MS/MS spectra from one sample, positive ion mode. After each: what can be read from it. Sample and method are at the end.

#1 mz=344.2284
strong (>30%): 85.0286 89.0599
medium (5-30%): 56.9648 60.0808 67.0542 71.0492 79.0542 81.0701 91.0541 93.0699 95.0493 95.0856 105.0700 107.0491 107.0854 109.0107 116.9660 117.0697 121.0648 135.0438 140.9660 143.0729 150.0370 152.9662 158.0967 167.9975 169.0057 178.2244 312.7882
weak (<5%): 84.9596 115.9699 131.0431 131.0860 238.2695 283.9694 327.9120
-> [M+NH4]+ of C14H30O8; best candidate, uncertain: heptaethylene glycol, OCCOCCOCCOCCOCCOCCOCCO. This scan alone may not settle the call. Estimated probability 0.58. CE 60.
Peaks:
- 158.0967 C11H12N+
- 135.0438 C8H7O2+
- 131.0860 C10H11+
- 121.0648 C8H9O+
- 117.0697 C9H9+
- 107.0854 C8H11+
- 107.0491 C7H7O+
- 105.0700 C8H9+
- 95.0856 C7H11+
- 95.0493 C6H7O+
- 93.0699 C7H9+
- 91.0541 C7H7+
- 89.0599 C4H9O2+
- 85.0286 C4H5O2+
- 81.0701 C6H9+
- 79.0542 C6H7+
- 71.0492 C4H7O+
- 67.0542 C5H7+
Ranked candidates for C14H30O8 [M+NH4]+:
- heptaethylene glycol, OCCOCCOCCOCCOCCOCCOCCO (0.58)
- other (0.42)

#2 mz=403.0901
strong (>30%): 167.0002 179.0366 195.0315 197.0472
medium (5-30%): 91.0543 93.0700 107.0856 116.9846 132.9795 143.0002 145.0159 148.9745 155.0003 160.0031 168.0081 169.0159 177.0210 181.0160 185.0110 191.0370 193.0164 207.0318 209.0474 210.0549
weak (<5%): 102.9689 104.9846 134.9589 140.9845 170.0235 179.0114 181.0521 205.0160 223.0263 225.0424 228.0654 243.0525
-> Small ions: 107.0856 C8H11+, 93.0700 C7H9+, 91.0543 C7H7+. Formula candidates: C12H20N4NaO8S+ (score 0.13, explains 92%). CE 60.

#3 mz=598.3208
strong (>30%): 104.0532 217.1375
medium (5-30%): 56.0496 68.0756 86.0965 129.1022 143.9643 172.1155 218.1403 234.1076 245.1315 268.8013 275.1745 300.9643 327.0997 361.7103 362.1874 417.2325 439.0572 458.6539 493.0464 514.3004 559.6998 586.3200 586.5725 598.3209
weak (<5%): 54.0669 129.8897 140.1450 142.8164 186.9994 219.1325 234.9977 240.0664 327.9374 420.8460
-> Small ions: 129.1022 C6H13N2O+, 86.0965 C5H12N+, 56.0496 C3H6N+. CE 20.

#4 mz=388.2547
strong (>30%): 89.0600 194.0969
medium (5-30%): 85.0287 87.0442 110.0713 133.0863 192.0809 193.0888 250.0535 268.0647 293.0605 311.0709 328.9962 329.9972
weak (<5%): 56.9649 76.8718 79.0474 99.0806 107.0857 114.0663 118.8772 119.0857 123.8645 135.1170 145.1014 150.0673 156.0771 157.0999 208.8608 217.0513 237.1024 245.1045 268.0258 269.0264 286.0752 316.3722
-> Likely Octaethylene glycol, OCCOCCOCCOCCOCCOCCOCCOCCO (C16H34O9, [M+NH4]+). Estimated probability 0.83. CE 40.
Peaks:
- 135.1170 C10H15+
- 133.0863 C6H13O3+ (*CCOCCOCCO)
- 119.0857 C9H11+
- 99.0806 C6H11O+
- 89.0600 C4H9O2+ (*CCOCCO)
- 87.0442 C4H7O2+
- 85.0287 C4H5O2+
Ranked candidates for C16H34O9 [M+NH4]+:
- Octaethylene glycol, OCCOCCOCCOCCOCCOCCOCCOCCO (0.83)
- other (0.17)

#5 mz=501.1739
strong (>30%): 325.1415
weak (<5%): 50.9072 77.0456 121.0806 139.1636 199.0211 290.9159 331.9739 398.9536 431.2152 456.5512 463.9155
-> Ion formula probably C24H30NaO10+. Estimated probability 0.70. CE 30.
Peaks:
- 325.1415 C18H22NaO4+

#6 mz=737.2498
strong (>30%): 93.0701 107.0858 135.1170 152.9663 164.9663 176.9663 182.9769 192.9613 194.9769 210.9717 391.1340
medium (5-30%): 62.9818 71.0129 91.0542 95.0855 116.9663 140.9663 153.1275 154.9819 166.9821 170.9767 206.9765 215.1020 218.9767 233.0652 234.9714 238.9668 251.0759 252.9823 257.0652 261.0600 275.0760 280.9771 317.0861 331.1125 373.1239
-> Small ions: 153.1275 C10H17O+, 135.1170 C10H15+, 107.0858 C8H11+, 95.0855 C7H11+, 93.0701 C7H9+, 91.0542 C7H7+, 71.0129 C3H3O2+. CE 50.

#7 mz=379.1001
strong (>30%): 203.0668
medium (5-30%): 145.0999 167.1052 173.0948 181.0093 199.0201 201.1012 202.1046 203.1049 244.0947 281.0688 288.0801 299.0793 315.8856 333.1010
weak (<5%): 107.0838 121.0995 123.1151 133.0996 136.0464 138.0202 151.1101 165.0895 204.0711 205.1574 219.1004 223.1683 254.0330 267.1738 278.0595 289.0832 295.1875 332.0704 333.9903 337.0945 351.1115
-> Likely formula C16H20O9 ([M+Na]+, ion C16H20NaO9+). CE 30.

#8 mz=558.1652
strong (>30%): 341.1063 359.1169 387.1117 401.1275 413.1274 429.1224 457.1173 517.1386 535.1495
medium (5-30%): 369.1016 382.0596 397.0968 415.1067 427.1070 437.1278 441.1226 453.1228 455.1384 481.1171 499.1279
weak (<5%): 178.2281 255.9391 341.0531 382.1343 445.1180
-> Mass differences fit C5H7NO3 to 429.1224. Formula candidates: C24H32NO12S+ (score 0.67, explains 94%). Assuming C24H32NO12S+: peaks explained: 517.1386 C22H29O12S+, 499.1279 C22H27O11S+, 481.1171 C22H25O10S+, 457.1173 C20H25O10S+, 455.1384 C21H27O9S+, 453.1228 C21H25O9S+, 441.1226 C20H25O9S+, 437.1278 C21H25O8S+, 429.1224 C19H25O9S+, 427.1070 C19H23O9S+, 415.1067 C18H23O9S+, 413.1274 C19H25O8S+, 401.1275 C18H25O8S+, 397.0968 C18H21O8S+, 387.1117 C17H23O8S+, 382.0596 C16H16NO8S+, 369.1016 C17H21O7S+, 359.1169 C16H23O7S+, 341.1063 C16H21O6S+. CE 20.

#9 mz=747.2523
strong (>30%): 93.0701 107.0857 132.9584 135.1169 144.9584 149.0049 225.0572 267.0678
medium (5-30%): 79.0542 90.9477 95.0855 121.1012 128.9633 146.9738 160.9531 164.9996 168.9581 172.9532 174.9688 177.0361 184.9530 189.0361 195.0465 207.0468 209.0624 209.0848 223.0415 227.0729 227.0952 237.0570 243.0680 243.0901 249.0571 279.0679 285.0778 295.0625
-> Small ions: 135.1169 C10H15+, 121.1012 C9H13+, 107.0857 C8H11+, 95.0855 C7H11+, 93.0701 C7H9+, 79.0542 C6H7+. CE 60.

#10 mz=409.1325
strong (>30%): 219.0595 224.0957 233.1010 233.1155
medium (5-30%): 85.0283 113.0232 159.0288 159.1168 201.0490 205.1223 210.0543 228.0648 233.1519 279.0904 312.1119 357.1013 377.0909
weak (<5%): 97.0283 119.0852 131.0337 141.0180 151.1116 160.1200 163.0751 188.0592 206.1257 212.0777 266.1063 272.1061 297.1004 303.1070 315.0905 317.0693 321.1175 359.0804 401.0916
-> Mass differences fit C6H8O6 to 233.1010. Small ions: 159.1168 C12H15+, 159.0288 C6H7O5+, 113.0232 C5H5O3+, 85.0283 C4H5O2+. CE 20.

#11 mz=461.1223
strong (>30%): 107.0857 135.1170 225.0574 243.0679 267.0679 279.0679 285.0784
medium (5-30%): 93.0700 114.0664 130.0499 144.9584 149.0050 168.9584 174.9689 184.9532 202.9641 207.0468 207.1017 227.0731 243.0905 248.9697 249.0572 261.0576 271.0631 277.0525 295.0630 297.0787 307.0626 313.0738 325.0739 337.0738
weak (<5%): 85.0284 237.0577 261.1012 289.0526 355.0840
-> Small ions: 135.1170 C10H15+, 130.0499 C5H8NO3+, 114.0664 C4H8N3O+, 107.0857 C8H11+, 93.0700 C7H9+. CE 40.

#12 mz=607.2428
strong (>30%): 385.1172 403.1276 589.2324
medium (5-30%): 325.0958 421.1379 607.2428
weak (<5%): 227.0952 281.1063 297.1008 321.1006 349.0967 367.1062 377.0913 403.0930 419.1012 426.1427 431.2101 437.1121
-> Mass differences fit H2O to 589.2324. Formula candidates: C27H43O13S+ (score 0.19, explains 95%). CE 20.

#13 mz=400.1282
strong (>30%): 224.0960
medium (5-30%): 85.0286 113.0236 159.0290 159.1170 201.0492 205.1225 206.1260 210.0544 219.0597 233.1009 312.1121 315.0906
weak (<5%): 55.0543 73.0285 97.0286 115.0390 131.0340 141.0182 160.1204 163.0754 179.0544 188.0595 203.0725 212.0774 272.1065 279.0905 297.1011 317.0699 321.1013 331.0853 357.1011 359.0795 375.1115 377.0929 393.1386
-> Mass differences fit C6H8O6 to 224.0960. Small ions: 159.1170 C12H15+, 159.0290 C6H7O5+, 113.0236 C5H5O3+, 85.0286 C4H5O2+. CE 20.

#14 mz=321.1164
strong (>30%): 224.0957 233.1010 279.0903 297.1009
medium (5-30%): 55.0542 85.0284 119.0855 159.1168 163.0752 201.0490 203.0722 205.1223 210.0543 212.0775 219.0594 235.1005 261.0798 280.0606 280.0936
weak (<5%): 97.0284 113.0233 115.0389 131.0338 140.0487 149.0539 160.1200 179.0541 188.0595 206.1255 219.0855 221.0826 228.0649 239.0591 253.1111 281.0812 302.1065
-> Small ions: 159.1168 C12H15+, 119.0855 C9H11+, 85.0284 C4H5O2+, 55.0542 C4H7+. CE 20.

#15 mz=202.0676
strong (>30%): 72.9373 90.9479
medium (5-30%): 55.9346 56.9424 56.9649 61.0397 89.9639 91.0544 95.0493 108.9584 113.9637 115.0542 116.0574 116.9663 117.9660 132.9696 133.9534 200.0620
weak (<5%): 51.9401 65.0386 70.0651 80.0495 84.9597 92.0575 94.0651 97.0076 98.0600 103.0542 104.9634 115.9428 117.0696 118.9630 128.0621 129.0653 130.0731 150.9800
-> Small ions: 115.0542 C9H7+, 91.0544 C7H7+. CE 80.

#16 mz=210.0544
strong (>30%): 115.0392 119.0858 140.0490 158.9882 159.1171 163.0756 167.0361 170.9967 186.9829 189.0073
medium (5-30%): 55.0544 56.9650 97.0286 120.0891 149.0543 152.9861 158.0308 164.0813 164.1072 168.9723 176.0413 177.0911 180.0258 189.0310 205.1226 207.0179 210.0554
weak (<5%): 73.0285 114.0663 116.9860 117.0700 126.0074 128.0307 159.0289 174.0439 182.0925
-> Small ions: 115.0392 C5H7O3+, 55.0544 C4H7+. CE 20.

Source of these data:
Source given for the study: Homo sapiens
Data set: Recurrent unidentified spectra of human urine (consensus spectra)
